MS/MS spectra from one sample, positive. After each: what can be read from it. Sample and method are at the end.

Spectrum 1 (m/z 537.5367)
trace: 537.5305 [C34H69N2O2+ precursor] / 310.3111 / 300.3091 / 284.2852 / 282.2103 / 254.2479 / 115.9605
minor: 299.3051 [C18H39N2O+] / 283.2827 / 281.2935
dominant: 282.2791 [C18H36NO+]
Tentatively N-[2-(hexadecanoylamino)ethyl]hexadecanamide, CCCCCCCCCCCCCCCC(=O)NCCNC(=O)CCCCCCCCCCCCCCC or a related isomer (C34H68N2O2, [M+H]+). Class: Fatty Acyls. Estimated probability 0.68. Observed at 717 s.
Possible structures for C34H68N2O2 [M+H]+ (probability): N-[2-(hexadecanoylamino)ethyl]hexadecanamide, CCCCCCCCCCCCCCCC(=O)NCCNC(=O)CCCCCCCCCCCCCCC (0.68) | none of these (0.32)

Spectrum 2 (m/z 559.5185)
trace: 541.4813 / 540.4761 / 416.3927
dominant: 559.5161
Ion formula C34H68N2NaO2+; adduct and structure open. Another ion of the same compound would help confirm this. Observed at 718 s.

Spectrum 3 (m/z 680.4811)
minor: 665.4595 / 609.3928 / 553.3379 / 497.2740 / 440.2106 / 439.2033 [C26H32O4P+]
major: 664.4542 / 608.3929 / 552.3331 / 496.2704
dominant: 663.4525 [C42H64O4P+ (loss of NH3)] / 607.3925 [C38H56O4P+ (loss of C4H11N)] / 551.3297 [C34H48O4P+] / 495.2642 [C30H40O4P+]
Likely Tris(2,4-di-tert-butylphenyl)phosphate, CC(C)(C)c1ccc(OP(=O)(Oc2ccc(C(C)(C)C)cc2C(C)(C)C)Oc2ccc(C(C)(C)C)cc2C(C)(C)C)c(C(C)(C)C)c1 (C42H63O4P, [M+NH4]+). Class: Organic phosphoric acids and derivatives. Estimated probability 0.80. Observed at 709 s.
Possible structures for C42H63O4P [M+NH4]+ (probability): Tris(2,4-di-tert-butylphenyl)phosphate, CC(C)(C)c1ccc(OP(=O)(Oc2ccc(C(C)(C)C)cc2C(C)(C)C)Oc2ccc(C(C)(C)C)cc2C(C)(C)C)c(C(C)(C)C)c1 (0.80) | none of these (0.20)

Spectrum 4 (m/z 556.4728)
trace: 539.4696 [C36H61NO2+•] / 282.2813 / 212.1477 / 157.1044 / 119.0860 [C9H11+]
minor: 538.4597 [C36H60NO2+ (loss of H2O)]
dominant: 556.4730 [C36H62NO3+ precursor]
Ion formula probably C36H62NO3+. Estimated probability 0.83. Observed at 669 s.

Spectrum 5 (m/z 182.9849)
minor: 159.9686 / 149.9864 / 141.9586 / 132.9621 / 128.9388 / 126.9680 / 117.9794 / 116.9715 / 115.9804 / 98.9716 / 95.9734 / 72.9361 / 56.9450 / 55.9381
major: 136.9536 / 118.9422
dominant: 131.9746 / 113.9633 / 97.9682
Reads as inorganic or metal-containing ion. Estimated probability 0.80. Observed at 816 s.

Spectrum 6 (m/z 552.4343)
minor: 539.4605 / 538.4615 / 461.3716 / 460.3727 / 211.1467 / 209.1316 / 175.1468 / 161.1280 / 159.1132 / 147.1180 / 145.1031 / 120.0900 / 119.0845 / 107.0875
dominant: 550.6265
Small ions: 161.1280 C7H17N2O2+, 159.1132 C7H15N2O2+. Formula: undetermined. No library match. Observed at 675 s.

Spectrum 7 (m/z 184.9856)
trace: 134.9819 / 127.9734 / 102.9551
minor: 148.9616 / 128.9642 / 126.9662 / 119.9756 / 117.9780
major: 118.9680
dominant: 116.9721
Reads as inorganic or metal-containing ion. Estimated probability 0.80. Observed at 712 s.

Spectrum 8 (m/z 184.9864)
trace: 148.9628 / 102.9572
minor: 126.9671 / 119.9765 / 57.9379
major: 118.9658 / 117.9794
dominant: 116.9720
Reads as inorganic or metal-containing ion. Estimated probability 0.80. Observed at 743 s.

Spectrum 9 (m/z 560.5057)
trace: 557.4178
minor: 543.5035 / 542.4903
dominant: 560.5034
Ion formula probably C36H66NO3+. Observed at 764 s.

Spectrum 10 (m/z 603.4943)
trace: 601.5137 / 322.2438
minor: 321.2401 [C18H34NaO3+]
dominant: 603.4966 [C36H68NaO5+ precursor]
Ion formula probably C36H68NaO5+. This scan alone may not settle the call. Estimated probability 0.76. Observed at 660 s.
Possible structures for C36H68O5 [M+Na]+ (probability): [(Z,12R)-12-hydroxyoctadec-9-enoyl] 12-hydroxyoctadecanoate, CCCCCCC(O)CC=CCCCCCCCC(=O)OC(=O)CCCCCCCCCCC(O)CCCCCC (0.13) | 12-(12-hydroxyoctadecanoyloxy)octadec-9-enoic acid, CCCCCCC(O)CCCCCCCCCCC(=O)OC(CC=CCCCCCCCC(=O)O)CCCCCC (0.07) | none of these (0.80)

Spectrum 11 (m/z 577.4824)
trace: 575.4069 / 452.3679 / 296.2297 / 278.2224
minor: 322.2488 [C20H34O3+•] / 321.2414 [C20H33O3+] / 295.2260 [C18H31O3+] / 277.2177
dominant: 577.4790 [C36H65O5+ precursor]
Ion formula probably C36H65O5+. Estimated probability 0.76. Observed at 658 s.

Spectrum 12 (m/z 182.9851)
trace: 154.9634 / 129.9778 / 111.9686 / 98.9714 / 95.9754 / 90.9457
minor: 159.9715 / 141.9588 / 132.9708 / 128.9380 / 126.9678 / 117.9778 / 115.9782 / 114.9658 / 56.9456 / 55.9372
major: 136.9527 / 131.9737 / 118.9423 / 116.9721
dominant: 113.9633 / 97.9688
Reads as inorganic or metal-containing ion. Estimated probability 0.80. Observed at 800 s.

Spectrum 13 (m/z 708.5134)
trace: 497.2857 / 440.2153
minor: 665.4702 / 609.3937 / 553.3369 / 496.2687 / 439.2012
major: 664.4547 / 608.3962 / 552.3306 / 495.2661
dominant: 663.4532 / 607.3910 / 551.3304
Neutral losses: C2H7N to 663.4532. Ranked ion formulas (unconfirmed): C51H66NO+ (51% of fragment height). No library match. Observed at 708 s.

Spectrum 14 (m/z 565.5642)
trace: 284.2872
minor: 565.5646 [C36H73N2O2+ precursor] / 328.3401 / 327.3410 / 311.3172 / 309.3272 [C20H41N2+] / 300.3104 / 283.2824 / 281.2947 [C18H37N2+]
major: 299.3057 [C18H39N2O+]
dominant: 310.3108 [C20H40NO+] / 282.2788 [C18H36NO+]
Tentatively N-[2-(hexadecanoylamino)ethyl]octadecanamide, CCCCCCCCCCCCCCCCCC(=O)NCCNC(=O)CCCCCCCCCCCCCCC or a related isomer (C36H72N2O2, [M+H]+). Class: Fatty Acyls. Estimated probability 0.56. Observed at 784 s.
Possible structures for C36H72N2O2 [M+H]+ (probability): N-[2-(hexadecanoylamino)ethyl]octadecanamide, CCCCCCCCCCCCCCCCCC(=O)NCCNC(=O)CCCCCCCCCCCCCCC (0.56) | none of these (0.44)

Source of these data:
Source given for the study: food metagenome
Acquired on: maXis
Study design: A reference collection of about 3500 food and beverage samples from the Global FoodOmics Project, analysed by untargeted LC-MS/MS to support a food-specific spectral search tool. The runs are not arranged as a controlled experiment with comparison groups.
Extract: ethanol
Method: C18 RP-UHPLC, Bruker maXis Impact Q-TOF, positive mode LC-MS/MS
Material: food and beverage
Project: Global Foodomics dataset 3500
Tags: food
